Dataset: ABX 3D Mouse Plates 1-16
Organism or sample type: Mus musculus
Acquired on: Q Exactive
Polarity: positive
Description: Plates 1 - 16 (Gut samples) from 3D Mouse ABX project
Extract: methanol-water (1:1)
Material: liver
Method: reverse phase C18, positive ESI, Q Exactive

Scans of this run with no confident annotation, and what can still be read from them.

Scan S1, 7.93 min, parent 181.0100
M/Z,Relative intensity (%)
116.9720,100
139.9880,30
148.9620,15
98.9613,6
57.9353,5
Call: Reads as inorganic or metal-containing ion. Confidence 0.80.

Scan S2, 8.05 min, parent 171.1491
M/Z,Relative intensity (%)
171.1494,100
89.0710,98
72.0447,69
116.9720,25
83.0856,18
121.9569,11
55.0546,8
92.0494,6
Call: [M+H]+ of C9H18N2O; best candidate, uncertain: 3-Cyclohexyl-1,1-dimethylurea, CN(C)C(=O)NC1CCCCC1. Confidence 0.58.
Assigned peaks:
- 55.0546 C4H7+ (loss of C5H12N2O)
- 72.0447 C3H6NO+ (loss of C6H13N)
- 83.0856 C6H11+ (loss of C3H8N2O)
- 89.0710 C3H9N2O+ (loss of C6H10)
- 92.0494 C6H6N+ (loss of C3H13NO)
- 171.1494 precursor
Candidates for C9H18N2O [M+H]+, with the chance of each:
- 3-Cyclohexyl-1,1-dimethylurea, CN(C)C(=O)NC1CCCCC1, p=58%
- other, p=42%

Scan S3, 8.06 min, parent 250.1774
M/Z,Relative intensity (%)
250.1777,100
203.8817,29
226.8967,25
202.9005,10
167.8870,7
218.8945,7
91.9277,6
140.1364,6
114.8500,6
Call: Ion formula C13H25NNaO2+; adduct and structure open. This ion alone may not settle the call.

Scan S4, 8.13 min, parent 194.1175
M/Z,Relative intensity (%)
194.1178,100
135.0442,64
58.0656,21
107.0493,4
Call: [M]+ of C11H16NO2; best candidate, uncertain: (4-carboxyphenyl)methyl-trimethylazanium, C[N+](C)(C)Cc1ccc(C(=O)O)cc1. Confidence 0.58.
Assigned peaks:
- 58.0656 C3H8N+ (loss of C8H8O2)
- 107.0493 C7H7O+ (loss of C4H9NO)
- 135.0442 C8H7O2+ (loss of C3H9N)
- 194.1178 precursor
Candidates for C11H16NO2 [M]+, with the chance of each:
- (4-carboxyphenyl)methyl-trimethylazanium, C[N+](C)(C)Cc1ccc(C(=O)O)cc1, p=58%
- (3-carboxyphenyl)methyl-trimethylazanium, C[N+](C)(C)Cc1cccc(C(=O)O)c1, p=6%
- other, p=36%

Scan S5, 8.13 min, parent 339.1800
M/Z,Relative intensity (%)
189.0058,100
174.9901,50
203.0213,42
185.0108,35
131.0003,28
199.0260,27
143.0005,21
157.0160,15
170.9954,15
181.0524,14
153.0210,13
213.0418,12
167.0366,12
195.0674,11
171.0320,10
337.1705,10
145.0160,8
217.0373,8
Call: Reads as metal adduct ion. Confidence 0.66.

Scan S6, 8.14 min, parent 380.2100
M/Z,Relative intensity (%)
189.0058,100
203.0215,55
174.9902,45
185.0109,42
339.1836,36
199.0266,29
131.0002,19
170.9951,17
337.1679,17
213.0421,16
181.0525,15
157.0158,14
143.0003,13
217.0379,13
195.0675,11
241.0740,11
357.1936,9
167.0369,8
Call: Reads as metal adduct ion. Confidence 0.87.

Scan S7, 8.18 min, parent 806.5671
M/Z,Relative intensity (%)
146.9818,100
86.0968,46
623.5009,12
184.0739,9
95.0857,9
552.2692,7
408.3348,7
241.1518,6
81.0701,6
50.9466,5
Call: Best ion formula, uncertain: C44H82NNaO8P+. Class: Glycerophospholipids. Confidence 0.60.
Assigned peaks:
- 81.0701 C6H9+
- 86.0968 C5H12N+
- 95.0857 C7H11+
- 146.9818 C2H5NaO4P+
- 552.2692 C26H44NNaO8P+

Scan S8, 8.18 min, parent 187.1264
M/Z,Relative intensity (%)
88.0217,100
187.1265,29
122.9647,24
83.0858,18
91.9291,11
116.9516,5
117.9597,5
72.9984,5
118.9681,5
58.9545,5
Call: Likely formula C9H18N2S ([M+H]+, ion C9H19N2S+). This scan alone may not settle the call. Confidence 0.78.
Assigned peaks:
- 83.0858 C6H11+ (loss of C3H8N2S)
- 88.0217 C3H6NS+ (loss of C6H13N)
- 187.1265 precursor
Candidates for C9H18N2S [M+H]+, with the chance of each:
- 3-cyclohexyl-1,1-dimethylthiourea, CN(C)C(=S)NC1CCCCC1, p=44%
- other, p=56%
